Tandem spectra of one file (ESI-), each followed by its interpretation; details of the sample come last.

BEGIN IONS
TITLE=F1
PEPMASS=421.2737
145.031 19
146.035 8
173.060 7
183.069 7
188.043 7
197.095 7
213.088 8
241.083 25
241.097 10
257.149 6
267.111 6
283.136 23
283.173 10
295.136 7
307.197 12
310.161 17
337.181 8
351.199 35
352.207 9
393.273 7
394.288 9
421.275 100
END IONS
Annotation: Tentative composition C28H37O3-. A better scan would help confirm this. tR 3.0 min. Energy setting: 20.

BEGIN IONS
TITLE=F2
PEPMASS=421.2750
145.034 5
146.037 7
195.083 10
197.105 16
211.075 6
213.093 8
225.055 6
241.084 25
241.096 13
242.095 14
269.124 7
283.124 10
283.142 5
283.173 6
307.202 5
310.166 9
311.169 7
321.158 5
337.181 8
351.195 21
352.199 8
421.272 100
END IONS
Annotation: Tentative composition C28H37O3-. A better scan would help confirm this. tR 3.0 min. Energy setting: 20.

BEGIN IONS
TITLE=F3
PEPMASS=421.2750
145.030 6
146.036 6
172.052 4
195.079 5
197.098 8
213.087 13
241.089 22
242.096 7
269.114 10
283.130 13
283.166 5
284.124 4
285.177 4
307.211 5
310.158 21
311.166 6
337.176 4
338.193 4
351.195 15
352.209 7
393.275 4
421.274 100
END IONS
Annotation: Tentative composition C28H37O3-. tR 3.0 min. Energy setting: 20.

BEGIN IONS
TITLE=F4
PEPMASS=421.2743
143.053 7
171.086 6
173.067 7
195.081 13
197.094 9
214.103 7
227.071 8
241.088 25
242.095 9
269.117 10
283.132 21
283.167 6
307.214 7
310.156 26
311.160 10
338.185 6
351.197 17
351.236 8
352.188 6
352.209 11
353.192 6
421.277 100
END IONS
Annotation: Tentative composition C28H37O3-. tR 3.0 min. Energy setting: 20.

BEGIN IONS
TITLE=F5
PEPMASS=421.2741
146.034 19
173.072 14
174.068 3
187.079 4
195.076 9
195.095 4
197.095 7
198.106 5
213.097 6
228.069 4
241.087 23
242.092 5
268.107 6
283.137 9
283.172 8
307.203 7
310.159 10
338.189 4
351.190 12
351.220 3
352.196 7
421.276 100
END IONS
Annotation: Tentative composition C28H37O3-. A better scan would help confirm this. tR 3.0 min. Energy setting: 20.

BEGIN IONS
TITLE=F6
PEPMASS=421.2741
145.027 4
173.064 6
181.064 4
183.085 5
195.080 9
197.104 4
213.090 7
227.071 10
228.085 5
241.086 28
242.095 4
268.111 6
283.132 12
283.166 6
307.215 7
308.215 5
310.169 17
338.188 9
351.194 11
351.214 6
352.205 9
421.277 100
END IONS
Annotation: Tentative composition C28H37O3-. A better scan would help confirm this. tR 3.0 min. Energy setting: 20.

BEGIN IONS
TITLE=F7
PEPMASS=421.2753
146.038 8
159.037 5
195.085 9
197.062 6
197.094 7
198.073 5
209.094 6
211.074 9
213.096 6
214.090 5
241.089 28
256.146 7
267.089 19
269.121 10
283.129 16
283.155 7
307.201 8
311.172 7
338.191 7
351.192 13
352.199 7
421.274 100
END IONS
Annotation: Tentative composition C28H37O3-. tR 3.0 min. Energy setting: 20.

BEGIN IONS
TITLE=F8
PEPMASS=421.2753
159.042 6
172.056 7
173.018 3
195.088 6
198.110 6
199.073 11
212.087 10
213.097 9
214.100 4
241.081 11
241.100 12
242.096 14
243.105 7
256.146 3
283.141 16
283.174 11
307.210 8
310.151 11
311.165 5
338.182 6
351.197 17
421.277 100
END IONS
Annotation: Tentative composition C28H37O3-. A better scan would help confirm this. tR 3.0 min. Energy setting: 20.

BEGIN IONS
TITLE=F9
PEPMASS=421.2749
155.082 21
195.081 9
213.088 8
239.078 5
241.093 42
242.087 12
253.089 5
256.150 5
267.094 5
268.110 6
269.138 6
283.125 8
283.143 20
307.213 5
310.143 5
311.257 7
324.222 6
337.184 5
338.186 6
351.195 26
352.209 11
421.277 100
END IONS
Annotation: Tentative composition C28H37O3-. A better scan would help confirm this. tR 3.0 min. Energy setting: 20.

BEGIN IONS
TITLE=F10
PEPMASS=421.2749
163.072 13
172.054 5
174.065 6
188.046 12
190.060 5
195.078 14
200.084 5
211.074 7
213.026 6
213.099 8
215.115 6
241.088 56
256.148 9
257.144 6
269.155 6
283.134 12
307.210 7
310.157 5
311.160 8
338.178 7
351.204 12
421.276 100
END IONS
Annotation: Tentative composition C28H37O3-. tR 3.0 min. Energy setting: 20.

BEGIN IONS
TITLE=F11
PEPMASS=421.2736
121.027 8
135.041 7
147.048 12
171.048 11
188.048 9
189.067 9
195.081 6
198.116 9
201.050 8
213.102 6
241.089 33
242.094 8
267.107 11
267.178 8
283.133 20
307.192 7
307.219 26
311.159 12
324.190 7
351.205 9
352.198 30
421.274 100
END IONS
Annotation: Tentative composition C28H37O3-. A better scan would help confirm this. tR 3.0 min. Energy setting: 20.

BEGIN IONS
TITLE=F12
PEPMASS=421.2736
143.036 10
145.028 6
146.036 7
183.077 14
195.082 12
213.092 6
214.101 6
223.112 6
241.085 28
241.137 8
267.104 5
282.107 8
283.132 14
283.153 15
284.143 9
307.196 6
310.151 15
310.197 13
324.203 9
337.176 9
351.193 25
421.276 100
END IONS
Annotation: Tentative composition C28H37O3-. A better scan would help confirm this. tR 3.0 min. Energy setting: 20.

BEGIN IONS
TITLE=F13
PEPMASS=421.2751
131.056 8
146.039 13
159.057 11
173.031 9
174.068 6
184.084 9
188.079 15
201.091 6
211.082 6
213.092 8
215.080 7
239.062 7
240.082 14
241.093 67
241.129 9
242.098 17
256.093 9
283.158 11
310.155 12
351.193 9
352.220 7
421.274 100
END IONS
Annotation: Tentative composition C28H37O3-. Much of the strong signal is not assigned to this ion. tR 3.1 min. Energy setting: 20.

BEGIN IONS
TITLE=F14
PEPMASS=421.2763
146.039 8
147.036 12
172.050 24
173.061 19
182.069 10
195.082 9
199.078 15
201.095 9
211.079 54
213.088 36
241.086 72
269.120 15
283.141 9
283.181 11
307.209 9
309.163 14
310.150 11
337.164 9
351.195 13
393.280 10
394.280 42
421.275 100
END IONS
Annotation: Tentative composition C28H37O3-. A better scan would help confirm this. tR 3.1 min. Energy setting: 20.

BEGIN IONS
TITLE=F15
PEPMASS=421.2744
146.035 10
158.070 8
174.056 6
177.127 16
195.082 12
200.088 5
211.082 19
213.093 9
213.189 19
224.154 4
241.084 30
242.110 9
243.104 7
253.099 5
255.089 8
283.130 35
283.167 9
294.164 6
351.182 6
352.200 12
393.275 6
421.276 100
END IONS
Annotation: Tentative composition C28H37O3-. A better scan would help confirm this. tR 3.1 min. Energy setting: 20.

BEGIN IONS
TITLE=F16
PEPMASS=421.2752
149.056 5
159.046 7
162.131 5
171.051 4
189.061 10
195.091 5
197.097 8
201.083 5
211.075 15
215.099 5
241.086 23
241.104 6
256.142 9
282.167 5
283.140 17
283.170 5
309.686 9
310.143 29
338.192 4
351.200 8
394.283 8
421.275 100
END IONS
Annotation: Tentative composition C28H37O3-. tR 3.1 min. Energy setting: 20.

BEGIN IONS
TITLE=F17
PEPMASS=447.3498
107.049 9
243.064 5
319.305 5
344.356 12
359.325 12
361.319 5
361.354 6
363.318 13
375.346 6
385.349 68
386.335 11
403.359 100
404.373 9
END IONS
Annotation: Tentative composition C28H47O4-. A better scan would help confirm this. tR 3.2 min. Energy setting: 20.
Annotated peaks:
- m/z 403.359 C27H47O2-
- m/z 385.349 C27H45O-

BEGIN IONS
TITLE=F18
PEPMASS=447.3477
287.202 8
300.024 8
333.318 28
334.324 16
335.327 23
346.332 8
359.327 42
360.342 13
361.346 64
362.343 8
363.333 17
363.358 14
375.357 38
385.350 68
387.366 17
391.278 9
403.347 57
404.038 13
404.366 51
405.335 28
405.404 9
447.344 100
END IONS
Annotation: Precursor loses C2H2O to 405.335, C3H2O3 to 361.346. No confident formula. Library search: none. tR 3.3 min. Energy setting: 20.

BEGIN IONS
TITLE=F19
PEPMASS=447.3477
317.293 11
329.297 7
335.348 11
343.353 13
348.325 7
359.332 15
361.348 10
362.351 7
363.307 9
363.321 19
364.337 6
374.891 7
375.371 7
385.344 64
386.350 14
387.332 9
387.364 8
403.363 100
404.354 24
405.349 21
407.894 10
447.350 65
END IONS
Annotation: Tentative composition C28H47O4-. tR 3.3 min. Energy setting: 20.

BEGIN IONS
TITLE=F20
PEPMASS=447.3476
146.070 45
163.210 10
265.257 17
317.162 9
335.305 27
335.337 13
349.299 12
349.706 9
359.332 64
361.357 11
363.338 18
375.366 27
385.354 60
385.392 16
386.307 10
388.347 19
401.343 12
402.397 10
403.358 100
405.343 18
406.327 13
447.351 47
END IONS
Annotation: Tentative composition C28H47O4-. Much of the strong signal is not assigned to this ion. tR 3.3 min. Energy setting: 20.

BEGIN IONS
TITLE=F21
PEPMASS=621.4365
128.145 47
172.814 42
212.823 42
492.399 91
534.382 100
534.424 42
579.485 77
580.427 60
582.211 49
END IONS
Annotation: Tentative composition C36H61O8-. A better scan would help confirm this. Much of the strong signal is not assigned to this ion. tR 3.4 min. Energy setting: 20.

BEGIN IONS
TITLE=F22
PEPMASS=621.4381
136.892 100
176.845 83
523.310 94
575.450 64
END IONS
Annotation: Tentative composition C36H61O8-. A better scan would help confirm this. Much of the strong signal is not assigned to this ion. tR 3.4 min. Energy setting: 20.

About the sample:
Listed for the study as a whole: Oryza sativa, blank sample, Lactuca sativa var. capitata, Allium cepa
Acquired on: Waters Xevo G2 Q-Tof
Run details: organism: Lindera praecox; tissue: fruit
Study: Food lipidomics for 155 agricultural plant products
